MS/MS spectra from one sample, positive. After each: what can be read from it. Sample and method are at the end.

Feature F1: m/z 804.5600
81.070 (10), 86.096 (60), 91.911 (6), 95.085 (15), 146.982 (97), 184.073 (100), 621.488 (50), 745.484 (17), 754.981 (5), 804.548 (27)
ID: Neutral losses: C3H9N to 745.484. Low-mass fragments fit 95.085 C7H11+, 86.096 C5H12N+, 81.070 C6H9+. No formula scored well. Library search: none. It comes off at 5.3 min.

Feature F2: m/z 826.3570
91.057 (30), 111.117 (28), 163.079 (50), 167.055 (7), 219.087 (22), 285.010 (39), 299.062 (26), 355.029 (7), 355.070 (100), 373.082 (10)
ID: Likely siloxane background ion. It comes off at 7.4 min.

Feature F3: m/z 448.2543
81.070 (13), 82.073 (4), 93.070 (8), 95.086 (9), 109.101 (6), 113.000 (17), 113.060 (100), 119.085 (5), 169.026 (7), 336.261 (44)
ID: C22H40O7P+; most likely C22H39O7P as [M+H]+. No structure assigned. What was isolated is the M+1 isotope of that ion. It comes off at 5.0 min.

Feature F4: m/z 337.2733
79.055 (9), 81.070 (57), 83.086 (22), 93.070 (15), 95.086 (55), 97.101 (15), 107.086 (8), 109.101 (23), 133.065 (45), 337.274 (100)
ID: A weak lead: MG 18:2, C21H38O4, [M+H-H2O]+. It comes off at 5.2 min.

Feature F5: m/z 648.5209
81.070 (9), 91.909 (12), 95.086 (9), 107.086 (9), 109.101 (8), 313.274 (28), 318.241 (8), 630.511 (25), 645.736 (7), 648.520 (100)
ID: Neutral losses: H2O to 630.511. Best ion formula, uncertain: C39H70NO6+. It comes off at 7.6 min.

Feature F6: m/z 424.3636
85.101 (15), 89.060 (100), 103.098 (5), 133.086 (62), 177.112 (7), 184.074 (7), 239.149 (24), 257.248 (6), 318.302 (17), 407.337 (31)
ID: Neutral losses: NH3 to 407.337. Likely Laureth-5, CCCCCCCCCCCCOCCOCCOCCOCCOCCO or a close isomer (C22H46O6, [M+NH4]+). Class: Organooxygen compounds. It comes off at 5.2 min.
Candidates for C22H46O6 [M+NH4]+, with the chance of each: Laureth-5, CCCCCCCCCCCCOCCOCCOCCOCCOCCO, p=80% | something else, p=20%

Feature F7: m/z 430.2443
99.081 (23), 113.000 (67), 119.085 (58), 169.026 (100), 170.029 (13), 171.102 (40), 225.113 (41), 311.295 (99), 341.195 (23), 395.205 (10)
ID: Low-mass fragments fit 171.102 C9H15O3+, 119.085 C9H11+, 99.081 C6H11O+. No formula scored well. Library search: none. It comes off at 5.0 min.

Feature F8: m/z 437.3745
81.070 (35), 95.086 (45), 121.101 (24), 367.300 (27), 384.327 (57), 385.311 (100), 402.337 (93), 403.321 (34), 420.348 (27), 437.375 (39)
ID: Neutral losses: NH3 to 420.348, H2O + NH3 to 402.337. Low-mass fragments fit 121.101 C9H13+, 95.086 C7H11+, 81.070 C6H9+. Candidate ion formulas, none certain: C26H49N2O3+ (80% of fragment height). The first would be C26H48N2O3 as [M+H]+. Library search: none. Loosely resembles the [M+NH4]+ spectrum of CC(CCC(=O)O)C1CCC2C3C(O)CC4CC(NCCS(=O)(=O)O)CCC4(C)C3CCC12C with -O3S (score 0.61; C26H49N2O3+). It comes off at 5.2 min.

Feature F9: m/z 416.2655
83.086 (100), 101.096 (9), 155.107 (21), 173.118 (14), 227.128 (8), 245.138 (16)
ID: C21H38NO7+; most likely C21H34O7 as [M+NH4]+. No structure assigned. It comes off at 5.3 min.

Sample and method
Organism or sample type: Cucumis melo
Mass spectrometer: Q Exactive
Preparation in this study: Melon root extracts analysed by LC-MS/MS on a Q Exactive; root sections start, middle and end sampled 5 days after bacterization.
Material: root, middle section
Time: 5 days
Data set: bacterized roots
